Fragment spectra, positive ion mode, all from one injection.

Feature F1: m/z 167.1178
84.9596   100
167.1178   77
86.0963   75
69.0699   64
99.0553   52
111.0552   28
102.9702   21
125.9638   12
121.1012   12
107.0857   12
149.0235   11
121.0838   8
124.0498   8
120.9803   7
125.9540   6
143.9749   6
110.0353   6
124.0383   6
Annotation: Composition C9H15N2O+; not identified further. (p = 0.99). RT = 633 s.
Annotated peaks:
167.1178 C9H15N2O+ (precursor)
111.0552 C5H7N2O+
107.0857 C8H11+
99.0553 C4H7N2O+
86.0963 C5H12N+
69.0699 C5H9+

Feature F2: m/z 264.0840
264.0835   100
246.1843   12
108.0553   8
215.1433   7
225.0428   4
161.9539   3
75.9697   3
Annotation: Ion formula probably C11H15NNaO5+. Another ion of the same compound would help confirm this. RT = 650 s

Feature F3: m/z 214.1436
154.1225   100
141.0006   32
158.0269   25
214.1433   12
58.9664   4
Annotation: Ion C11H20NO3+, likely [M+H]+ of C11H19NO3; structure open. (p = 0.76). RT = 661 s.
Annotated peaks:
214.1433 C11H20NO3+ (precursor)
154.1225 C9H16NO+

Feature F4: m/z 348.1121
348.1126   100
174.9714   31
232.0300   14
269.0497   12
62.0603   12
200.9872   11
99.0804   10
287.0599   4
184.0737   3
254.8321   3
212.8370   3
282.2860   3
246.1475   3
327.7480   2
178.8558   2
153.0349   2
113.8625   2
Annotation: Ion formula probably C16H24Cl2NO3+. (p = 0.65). RT = 670 s.
Annotated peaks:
348.1126 C16H24Cl2NO3+ (precursor)
287.0599 C14H17Cl2O2+
269.0497 C14H15Cl2O+
232.0300 C10H12Cl2NO+
200.9872 C9H7Cl2O+
184.0737 C6H15ClNO3+
174.9714 C7H5Cl2O+
99.0804 C6H11O+
62.0603 C2H8NO+
Possible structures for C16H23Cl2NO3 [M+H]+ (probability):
CC(C)CC(NCc1cc(Cl)c(OC(C)C)c(Cl)c1)C(=O)O, p=8%
CCCOc1c(Cl)cc(CNC(CC(C)C)C(=O)O)cc1Cl, p=5%
none of these, p=87%

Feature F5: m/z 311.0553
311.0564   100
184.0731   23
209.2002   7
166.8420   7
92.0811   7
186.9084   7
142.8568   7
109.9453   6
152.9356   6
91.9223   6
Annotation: Reads as inorganic or metal-containing ion. (p = 0.65). RT = 682 s

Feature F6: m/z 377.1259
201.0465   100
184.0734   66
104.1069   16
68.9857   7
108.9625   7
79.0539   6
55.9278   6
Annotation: Formula candidates: C18H22N2O5P+ (score 0.58, explains 76%); C19H22ClN2O4+ (score 0.41, explains 76%). The first would be C18H21N2O5P as [M+H]+. Assuming C18H22N2O5P+: fragment formulas: 184.0734 C5H15NO4P+, 104.1069 C5H14NO+, 79.0539 C6H7+. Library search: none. RT = 684 s

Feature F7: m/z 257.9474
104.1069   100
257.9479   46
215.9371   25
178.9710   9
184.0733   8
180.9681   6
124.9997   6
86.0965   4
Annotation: Precursor loses C2H2O to 215.9371. Formula: undetermined. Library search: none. RT = 712 s

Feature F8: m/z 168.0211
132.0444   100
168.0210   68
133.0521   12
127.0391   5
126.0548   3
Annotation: Ion C8H7ClNO+, likely [M+H]+ of C8H6ClNO; structure open. (p = 0.81). RT = 725 s.
Annotated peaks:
168.0210 C8H7ClNO+ (precursor)
133.0521 C8H7NO+•
132.0444 C8H6NO+

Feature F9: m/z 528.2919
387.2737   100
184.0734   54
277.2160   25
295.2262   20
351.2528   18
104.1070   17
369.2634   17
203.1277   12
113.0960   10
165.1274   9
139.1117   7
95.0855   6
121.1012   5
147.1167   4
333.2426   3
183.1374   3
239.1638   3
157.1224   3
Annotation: Ion formula probably C23H47NO10P+. (p = 0.54). RT = 735 s.
Annotated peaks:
387.2737 C21H39O6+
369.2634 C21H37O5+
351.2528 C21H35O4+
295.2262 C18H31O3+
277.2160 C18H29O2+
203.1277 C10H19O4+
184.0734 C5H15NO4P+
165.1274 C11H17O+
139.1117 C9H15O+
121.1012 C9H13+
113.0960 C7H13O+
104.1070 C5H14NO+
95.0855 C7H11+

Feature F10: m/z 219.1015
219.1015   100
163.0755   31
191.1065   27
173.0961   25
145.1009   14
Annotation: Composition C13H15O3+; not identified further. Class: Phenylpropanoic acids. (p = 1.00). RT = 739 s.
Annotated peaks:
219.1015 C13H15O3+ (precursor)
191.1065 C12H15O2+
173.0961 C12H13O+
163.0755 C10H11O2+
145.1009 C11H13+
Possible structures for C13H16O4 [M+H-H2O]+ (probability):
Ibuprofen carboxy acid, CC(Cc1ccc(C(C)C(=O)O)cc1)C(=O)O, p=30%
none of these, p=70%

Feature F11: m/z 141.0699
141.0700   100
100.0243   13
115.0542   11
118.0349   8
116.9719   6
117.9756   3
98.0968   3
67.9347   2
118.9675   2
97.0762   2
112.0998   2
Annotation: Ion formula probably C11H9+. Possibly formed in the source. RT = 770 s

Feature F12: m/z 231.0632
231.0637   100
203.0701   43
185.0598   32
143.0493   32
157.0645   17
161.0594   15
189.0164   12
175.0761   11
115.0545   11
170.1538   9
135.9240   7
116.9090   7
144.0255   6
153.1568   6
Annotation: Ion formula probably C11H12NaO4+. Another ion of the same compound would help confirm this. RT = 772 s

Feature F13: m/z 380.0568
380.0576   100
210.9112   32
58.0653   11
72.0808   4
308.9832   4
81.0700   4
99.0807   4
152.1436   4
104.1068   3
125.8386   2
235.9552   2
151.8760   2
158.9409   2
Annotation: Low-mass fragments fit 152.1436 C10H18N+, 104.1068 C5H14NO+, 99.0807 C6H11O+, 81.0700 C6H9+, 72.0808 C4H10N+, 58.0653 C3H8N+. Formula: undetermined. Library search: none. RT = 773 s

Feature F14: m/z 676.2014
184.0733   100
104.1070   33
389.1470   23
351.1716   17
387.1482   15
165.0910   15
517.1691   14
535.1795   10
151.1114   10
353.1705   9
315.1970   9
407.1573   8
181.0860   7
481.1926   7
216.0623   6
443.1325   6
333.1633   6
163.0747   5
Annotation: Low-mass fragments fit 165.0910 C10H13O2+, 151.1114 C10H15O+, 104.1070 C5H14NO+. Often a marker: 104.1070 (choline); isomers are possible. Formula: undetermined. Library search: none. RT = 790 s

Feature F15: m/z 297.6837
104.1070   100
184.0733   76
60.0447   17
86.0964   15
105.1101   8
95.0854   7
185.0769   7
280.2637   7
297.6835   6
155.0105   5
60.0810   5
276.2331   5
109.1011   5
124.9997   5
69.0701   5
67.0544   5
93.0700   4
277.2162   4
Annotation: Low-mass fragments fit 95.0854 C7H11+, 86.0964 C5H12N+, 60.0810 C3H10N+, 60.0447 C2H6NO+. Formula: undetermined. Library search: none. RT = 801 s

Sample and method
Species: Homo sapiens
Preparation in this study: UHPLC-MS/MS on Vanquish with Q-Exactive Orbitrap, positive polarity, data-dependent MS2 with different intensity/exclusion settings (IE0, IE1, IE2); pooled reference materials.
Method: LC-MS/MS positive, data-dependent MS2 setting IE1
Material: serum
Title: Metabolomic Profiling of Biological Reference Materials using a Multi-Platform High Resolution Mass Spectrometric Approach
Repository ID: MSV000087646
